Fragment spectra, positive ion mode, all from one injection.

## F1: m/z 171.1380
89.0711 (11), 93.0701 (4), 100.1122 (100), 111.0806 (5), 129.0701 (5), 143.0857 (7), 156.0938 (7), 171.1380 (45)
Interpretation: C10H19O2+; most likely C10H18O2 as [M+H]+. No structure assigned. Much of the strong signal is not assigned to this ion. Observed at 9.9 min.

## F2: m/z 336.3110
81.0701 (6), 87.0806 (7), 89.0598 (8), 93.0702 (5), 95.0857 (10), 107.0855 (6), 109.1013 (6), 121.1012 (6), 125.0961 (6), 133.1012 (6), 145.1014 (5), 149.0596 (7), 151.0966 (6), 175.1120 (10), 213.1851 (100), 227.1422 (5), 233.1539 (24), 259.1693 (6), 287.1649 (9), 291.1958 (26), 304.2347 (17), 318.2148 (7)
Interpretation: Tentative composition C18H42NO4+. Much of the strong signal is not assigned to this ion. Observed at 10.3 min.

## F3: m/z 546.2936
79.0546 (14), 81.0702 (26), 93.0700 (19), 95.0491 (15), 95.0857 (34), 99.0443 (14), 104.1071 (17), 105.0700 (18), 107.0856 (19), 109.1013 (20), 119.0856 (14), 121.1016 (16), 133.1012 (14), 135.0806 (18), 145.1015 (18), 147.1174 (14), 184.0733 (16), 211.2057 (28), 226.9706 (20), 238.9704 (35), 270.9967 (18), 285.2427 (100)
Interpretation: A weak lead: SQMG 14:0, C23H44O11S, [M+NH4]+. Observed at 9.9 min.
Fragment ions: 79.0546 C6H7+ | 81.0702 C6H9+ | 93.0700 C7H9+ | 95.0491 C6H7O+ | 95.0857 C7H11+ | 99.0443 C5H7O2+ | 105.0700 C8H9+ | 107.0856 C8H11+ | 109.1013 C8H13+ | 119.0856 C9H11+ | 121.1016 C9H13+ | 133.1012 C10H13+ | 135.0806 C9H11O+ | 145.1015 C11H13+ | 147.1174 C11H15+ | 184.0733 C9H12O4+• | 211.2057 C14H27O+ | 238.9704 C2H7O11S+ | 285.2427 C17H33O3+

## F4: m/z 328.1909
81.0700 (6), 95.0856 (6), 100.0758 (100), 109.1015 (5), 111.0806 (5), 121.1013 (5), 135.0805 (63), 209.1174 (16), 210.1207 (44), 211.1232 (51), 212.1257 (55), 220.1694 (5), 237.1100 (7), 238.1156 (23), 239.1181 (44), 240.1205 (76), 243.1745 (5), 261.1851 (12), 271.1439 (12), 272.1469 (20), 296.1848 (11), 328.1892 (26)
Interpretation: Composition C20H26NO3+; not identified further. Much of the strong signal is not assigned to this ion. Observed at 10.0 min.

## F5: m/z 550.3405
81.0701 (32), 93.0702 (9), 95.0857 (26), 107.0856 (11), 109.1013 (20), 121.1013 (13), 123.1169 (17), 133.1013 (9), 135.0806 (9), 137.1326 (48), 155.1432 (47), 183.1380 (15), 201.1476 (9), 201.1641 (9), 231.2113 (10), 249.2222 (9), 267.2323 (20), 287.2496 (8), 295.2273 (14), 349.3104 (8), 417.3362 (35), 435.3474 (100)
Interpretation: C27H52NO8S+; most likely C27H48O8S as [M+NH4]+. No structure assigned. Observed at 10.0 min.
Fragment ions: 81.0701 C6H9+ | 93.0702 C7H9+ | 95.0857 C7H11+ | 107.0856 C8H11+ | 109.1013 C8H13+ | 121.1013 C9H13+ | 123.1169 C9H15+ | 133.1013 C10H13+ | 135.0806 C9H11O+ | 137.1326 C10H17+ | 155.1432 C10H19O+ | 183.1380 C11H19O2+ | 201.1641 C15H21+ | 231.2113 C17H27+ | 249.2222 C17H29O+ | 267.2323 C17H31O2+ | 295.2273 C18H31O3+ | 349.3104 C23H41O2+

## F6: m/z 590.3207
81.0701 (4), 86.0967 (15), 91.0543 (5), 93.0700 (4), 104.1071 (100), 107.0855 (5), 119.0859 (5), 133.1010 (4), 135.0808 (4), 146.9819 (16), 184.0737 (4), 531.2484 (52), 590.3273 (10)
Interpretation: A weak lead: LPC 22:6, C30H50NO7P, [M+Na]+. Observed at 9.9 min.
Fragment ions: 81.0701 C6H9+ | 86.0967 C5H12N+ | 91.0543 C7H7+ | 93.0700 C7H9+ | 104.1071 C5H14NO+ | 107.0855 C8H11+ | 119.0859 C9H11+ | 133.1010 C10H13+ | 135.0808 C9H11O+ | 146.9819 C2H5NaO4P+ | 531.2484 C27H41NaO7P+ (C3H9N lost) | 590.3273 C30H50NNaO7P+ precursor

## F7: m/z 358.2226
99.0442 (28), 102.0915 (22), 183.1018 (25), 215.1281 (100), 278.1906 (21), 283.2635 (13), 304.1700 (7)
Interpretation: Tentative composition C18H32NO6+. A better scan would help confirm this. Observed at 10.1 min.
Fragment ions: 99.0442 C5H7O2+ | 183.1018 C10H15O3+ | 215.1281 C11H19O4+

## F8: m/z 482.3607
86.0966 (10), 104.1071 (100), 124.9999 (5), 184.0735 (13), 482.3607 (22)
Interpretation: Probably LPC O-16:0, C24H52NO6P, as [M+H]+. Observed at 10.2 min.
Fragment ions: 86.0966 C5H12N+ | 104.1071 C5H14NO+ | 124.9999 C2H6O4P+ | 184.0735 C5H15NO4P+ | 482.3607 C24H53NO6P+ precursor

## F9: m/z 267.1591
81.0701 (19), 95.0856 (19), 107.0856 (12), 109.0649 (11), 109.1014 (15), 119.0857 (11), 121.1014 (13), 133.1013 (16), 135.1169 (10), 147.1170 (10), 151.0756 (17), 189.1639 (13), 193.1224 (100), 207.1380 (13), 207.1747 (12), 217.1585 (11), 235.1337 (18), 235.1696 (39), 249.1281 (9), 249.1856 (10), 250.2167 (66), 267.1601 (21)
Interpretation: C15H23O4+; most likely C15H22O4 as [M+H]+. No structure assigned. Observed at 10.1 min.
Fragment ions: 81.0701 C6H9+ | 95.0856 C7H11+ | 107.0856 C8H11+ | 109.0649 C7H9O+ | 109.1014 C8H13+ | 119.0857 C9H11+ | 121.1014 C9H13+ | 133.1013 C10H13+ | 135.1169 C10H15+ | 147.1170 C11H15+ | 151.0756 C9H11O2+ | 189.1639 C14H21+ (CH2O4 lost) | 193.1224 C12H17O2+ (C3H6O2 lost) | 207.1380 C13H19O2+ (C2H4O2 lost) | 235.1337 C14H19O3+ (CH4O lost) | 267.1601 C15H23O4+ precursor

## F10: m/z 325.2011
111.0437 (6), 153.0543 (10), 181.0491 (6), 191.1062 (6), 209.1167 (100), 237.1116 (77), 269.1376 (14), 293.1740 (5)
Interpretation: C18H29O5+; most likely C18H28O5 as [M+H]+. No structure assigned. Observed at 10.0 min.
Fragment ions: 111.0437 C6H7O2+ | 153.0543 C8H9O3+ | 181.0491 C9H9O4+ | 191.1062 C12H15O2+ | 209.1167 C12H17O3+ | 237.1116 C13H17O4+ (C5H12O lost) | 269.1376 C14H21O5+ (C4H8 lost)

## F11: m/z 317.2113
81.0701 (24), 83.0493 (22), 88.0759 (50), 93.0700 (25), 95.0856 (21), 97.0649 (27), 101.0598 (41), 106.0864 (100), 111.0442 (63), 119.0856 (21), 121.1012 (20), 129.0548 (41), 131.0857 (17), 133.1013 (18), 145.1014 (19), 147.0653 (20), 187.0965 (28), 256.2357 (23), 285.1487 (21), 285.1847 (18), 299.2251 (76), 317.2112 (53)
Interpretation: C20H29O3+; most likely C20H28O3 as [M+H]+. No structure assigned. A better scan would help confirm this. Observed at 10.2 min.
Fragment ions: 81.0701 C6H9+ | 83.0493 C5H7O+ | 93.0700 C7H9+ | 95.0856 C7H11+ | 97.0649 C6H9O+ | 101.0598 C5H9O2+ | 111.0442 C6H7O2+ | 119.0856 C9H11+ | 121.1012 C9H13+ | 129.0548 C6H9O3+ | 131.0857 C10H11+ | 133.1013 C10H13+ | 145.1014 C11H13+ | 285.1847 C19H25O2+ (CH4O lost) | 317.2112 C20H29O3+ precursor

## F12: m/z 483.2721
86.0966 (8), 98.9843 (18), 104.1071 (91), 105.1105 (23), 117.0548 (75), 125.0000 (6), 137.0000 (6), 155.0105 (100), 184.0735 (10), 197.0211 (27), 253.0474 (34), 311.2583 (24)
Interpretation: Probably LPG 16:1, C22H43O9P, as [M+H]+. Observed at 10.2 min.
Fragment ions: 98.9843 H4O4P+ | 117.0548 C5H9O3+ | 125.0000 C2H6O4P+ | 137.0000 C3H6O4P+ | 155.0105 C3H8O5P+ | 184.0735 C9H12O4+• | 197.0211 C5H10O6P+ | 253.0474 C8H14O7P+ | 311.2583 C19H35O3+

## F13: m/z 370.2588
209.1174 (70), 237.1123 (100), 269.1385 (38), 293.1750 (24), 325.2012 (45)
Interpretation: Tentative composition C20H36NO5+. Observed at 10.0 min.
Fragment ions: 209.1174 C12H17O3+ | 269.1385 C14H21O5+ | 293.1750 C17H25O4+ (C3H11NO lost) | 325.2012 C18H29O5+ (C2H7N lost)

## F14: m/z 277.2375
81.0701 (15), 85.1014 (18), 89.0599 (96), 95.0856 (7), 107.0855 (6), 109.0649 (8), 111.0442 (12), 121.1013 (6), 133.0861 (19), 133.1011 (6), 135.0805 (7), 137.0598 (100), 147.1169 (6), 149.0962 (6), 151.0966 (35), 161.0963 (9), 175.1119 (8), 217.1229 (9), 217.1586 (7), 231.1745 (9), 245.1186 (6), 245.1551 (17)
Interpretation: Composition C15H33O4+; not identified further. Observed at 9.9 min.
Fragment ions: 81.0701 C6H9+ | 85.1014 C6H13+ | 95.0856 C7H11+ | 107.0855 C8H11+ | 109.0649 C7H9O+ | 121.1013 C9H13+ | 133.1011 C10H13+ | 147.1169 C11H15+ | 151.0966 C6H15O4+

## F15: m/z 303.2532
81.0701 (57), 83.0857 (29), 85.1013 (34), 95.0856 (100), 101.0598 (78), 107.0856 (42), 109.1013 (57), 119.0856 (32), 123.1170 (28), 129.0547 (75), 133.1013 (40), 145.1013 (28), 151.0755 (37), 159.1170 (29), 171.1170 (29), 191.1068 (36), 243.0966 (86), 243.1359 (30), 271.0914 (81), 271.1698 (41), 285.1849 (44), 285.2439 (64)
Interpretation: C17H35O4+; most likely C17H34O4 as [M+H]+. No structure assigned. Observed at 10.0 min.
Fragment ions: 81.0701 C6H9+ | 83.0857 C6H11+ | 85.1013 C6H13+ | 95.0856 C7H11+ | 101.0598 C5H9O2+ | 107.0856 C8H11+ | 109.1013 C8H13+ | 119.0856 C9H11+ | 123.1170 C9H15+ | 129.0547 C6H9O3+ | 133.1013 C10H13+ | 145.1013 C11H13+ | 159.1170 C12H15+

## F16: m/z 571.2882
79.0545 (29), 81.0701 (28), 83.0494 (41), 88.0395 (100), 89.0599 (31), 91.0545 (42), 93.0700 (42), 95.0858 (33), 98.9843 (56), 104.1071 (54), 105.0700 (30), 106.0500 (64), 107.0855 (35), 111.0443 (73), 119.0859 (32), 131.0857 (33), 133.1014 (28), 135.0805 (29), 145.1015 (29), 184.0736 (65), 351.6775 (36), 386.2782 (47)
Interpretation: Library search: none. Formula: undetermined. Low-mass fragments fit 145.1015 C11H13+, 135.0805 C9H11O+, 133.1014 C10H13+, 131.0857 C10H11+, 119.0859 C9H11+, 111.0443 C6H7O2+, 107.0855 C8H11+, 106.0500 C3H8NO3+, 105.0700 C8H9+, 104.1071 C5H14NO+, 95.0858 C7H11+, 93.0700 C7H9+, 91.0545 C7H7+, 89.0599 C4H9O2+, 88.0395 C3H6NO2+, 83.0494 C5H7O+, 81.0701 C6H9+, 79.0545 C6H7+. Commonly read as 104.1071 (choline), 91.0545 (benzyl or tropylium), 89.0599 (polyethylene glycol unit), though other structures fit. Observed at 10.0 min.

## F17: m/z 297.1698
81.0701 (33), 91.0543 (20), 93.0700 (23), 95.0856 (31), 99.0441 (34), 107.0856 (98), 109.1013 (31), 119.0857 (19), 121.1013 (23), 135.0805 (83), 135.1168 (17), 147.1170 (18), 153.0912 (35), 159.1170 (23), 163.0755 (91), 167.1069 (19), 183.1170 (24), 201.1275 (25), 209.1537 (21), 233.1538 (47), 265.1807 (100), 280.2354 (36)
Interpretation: Composition C16H25O5+; not identified further. Observed at 10.2 min.
Fragment ions: 81.0701 C6H9+ | 91.0543 C7H7+ | 93.0700 C7H9+ | 95.0856 C7H11+ | 99.0441 C5H7O2+ | 107.0856 C8H11+ | 109.1013 C8H13+ | 119.0857 C9H11+ | 121.1013 C9H13+ | 135.0805 C9H11O+ | 135.1168 C10H15+ | 147.1170 C11H15+ | 153.0912 C9H13O2+ | 159.1170 C12H15+ | 163.0755 C10H11O2+ | 167.1069 C10H15O2+ | 183.1170 C14H15+ | 201.1275 C14H17O+ (C2H8O4 lost) | 209.1537 C13H21O2+ (C3H4O3 lost) | 233.1538 C15H21O2+ (CH2O2 + H2O lost)

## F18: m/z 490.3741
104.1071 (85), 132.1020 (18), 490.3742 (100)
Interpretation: [M+H]+ of C26H51NO7; probably LDGCC 16:0, CCCCCCCCCCCCCCCC(=O)OCC(O)COC(OCC[N+](C)(C)C)C(=O)[O-] or a near isomer. Observed at 10.0 min.
Fragment ions: 104.1071 C5H14NO+ | 132.1020 C6H14NO2+ | 490.3742 C26H52NO7+ precursor
Possible structures for C26H51NO7 [M+H]+ (probability): 80% LDGCC 16:0, CCCCCCCCCCCCCCCC(=O)OCC(O)COC(OCC[N+](C)(C)C)C(=O)[O-] | 20% other

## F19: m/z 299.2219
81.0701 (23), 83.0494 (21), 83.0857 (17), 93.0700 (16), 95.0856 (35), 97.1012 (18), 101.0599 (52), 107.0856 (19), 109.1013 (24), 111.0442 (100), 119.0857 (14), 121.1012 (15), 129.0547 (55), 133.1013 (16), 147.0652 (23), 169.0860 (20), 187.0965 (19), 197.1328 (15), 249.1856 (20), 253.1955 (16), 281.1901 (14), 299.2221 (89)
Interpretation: C17H31O4+; most likely C17H30O4 as [M+H]+. No structure assigned. Class: Fatty Acyls. Observed at 10.2 min.
Fragment ions: 81.0701 C6H9+ | 83.0494 C5H7O+ | 83.0857 C6H11+ | 93.0700 C7H9+ | 95.0856 C7H11+ | 97.1012 C7H13+ | 101.0599 C5H9O2+ | 107.0856 C8H11+ | 109.1013 C8H13+ | 111.0442 C6H7O2+ | 119.0857 C9H11+ | 121.1012 C9H13+ | 129.0547 C6H9O3+ | 133.1013 C10H13+ | 147.0652 C6H11O4+ | 169.0860 C9H13O3+ | 187.0965 C9H15O4+ | 197.1328 C15H17+ | 249.1856 C16H25O2+ (CH6O2 lost) | 299.2221 C17H31O4+ precursor

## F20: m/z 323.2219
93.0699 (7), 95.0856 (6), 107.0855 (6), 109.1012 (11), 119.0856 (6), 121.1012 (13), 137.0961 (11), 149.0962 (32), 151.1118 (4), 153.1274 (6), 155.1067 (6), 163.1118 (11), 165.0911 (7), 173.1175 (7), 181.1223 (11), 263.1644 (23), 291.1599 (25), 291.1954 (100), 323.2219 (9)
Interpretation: A weak lead: FA 18:4;O2 methyl ester, C19H30O4, [M+H]+. Observed at 10.1 min.
Fragment ions: 93.0699 C7H9+ | 95.0856 C7H11+ | 107.0855 C8H11+ | 109.1012 C8H13+ | 119.0856 C9H11+ | 121.1012 C9H13+ | 137.0961 C9H13O+ | 149.0962 C10H13O+ | 151.1118 C10H15O+ | 153.1274 C10H17O+ | 155.1067 C9H15O2+ | 163.1118 C11H15O+ | 165.0911 C10H13O2+ | 173.1175 C9H17O3+ | 181.1223 C11H17O2+ | 263.1644 C16H23O3+ (C3H8O lost) | 291.1954 C18H27O3+ (CH4O lost) | 323.2219 C19H31O4+ precursor

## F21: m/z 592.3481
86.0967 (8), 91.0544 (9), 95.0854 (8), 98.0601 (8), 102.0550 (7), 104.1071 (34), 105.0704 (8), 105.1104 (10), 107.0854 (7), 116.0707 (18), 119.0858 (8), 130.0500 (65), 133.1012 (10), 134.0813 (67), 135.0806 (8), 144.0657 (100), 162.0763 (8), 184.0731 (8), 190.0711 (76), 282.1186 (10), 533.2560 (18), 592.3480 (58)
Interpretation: Tentative composition C32H50NO9+. A better scan would help confirm this. Observed at 9.8 min.
Fragment ions: 86.0967 C5H12N+ | 91.0544 C7H7+ | 95.0854 C7H11+ | 98.0601 C5H8NO+ | 102.0550 C4H8NO2+ | 104.1071 C5H14NO+ | 105.0704 C8H9+ | 107.0854 C8H11+ | 116.0707 C5H10NO2+ | 119.0858 C9H11+ | 130.0500 C5H8NO3+ | 133.1012 C10H13+ | 134.0813 C5H12NO3+ | 135.0806 C9H11O+ | 144.0657 C6H10NO3+ | 162.0763 C6H12NO4+ | 190.0711 C7H12NO5+ | 282.1186 C10H20NO8+ | 592.3480 C32H50NO9+ precursor

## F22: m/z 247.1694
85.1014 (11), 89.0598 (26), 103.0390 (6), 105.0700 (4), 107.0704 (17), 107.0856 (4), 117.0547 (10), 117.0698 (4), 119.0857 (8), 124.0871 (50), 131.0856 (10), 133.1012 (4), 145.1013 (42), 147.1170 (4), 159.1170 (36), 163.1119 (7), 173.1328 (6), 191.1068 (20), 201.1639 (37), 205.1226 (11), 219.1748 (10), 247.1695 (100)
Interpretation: Composition C16H23O2+; not identified further. Observed at 10.3 min.
Fragment ions: 85.1014 C6H13+ | 105.0700 C8H9+ | 107.0856 C8H11+ | 117.0698 C9H9+ | 119.0857 C9H11+ | 131.0856 C10H11+ | 133.1012 C10H13+ | 145.1013 C11H13+ | 147.1170 C11H15+ | 159.1170 C12H15+ (C4H8O2 lost) | 163.1119 C11H15O+ (C5H8O lost) | 173.1328 C13H17+ (C3H6O2 lost) | 191.1068 C12H15O2+ (C4H8 lost) | 201.1639 C15H21+ (CH2O2 lost) | 205.1226 C13H17O2+ (C3H6 lost) | 219.1748 C15H23O+ (CO lost) | 247.1695 C16H23O2+ precursor

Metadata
Source given for the study: Ocean Environmental Samples
Mass spectrometer: Q Exactive
Study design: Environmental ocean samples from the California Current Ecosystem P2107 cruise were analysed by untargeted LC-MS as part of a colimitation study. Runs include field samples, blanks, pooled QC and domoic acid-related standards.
Method: Q Exactive
Dataset: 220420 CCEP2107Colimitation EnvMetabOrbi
Tags: Ocean
MassIVE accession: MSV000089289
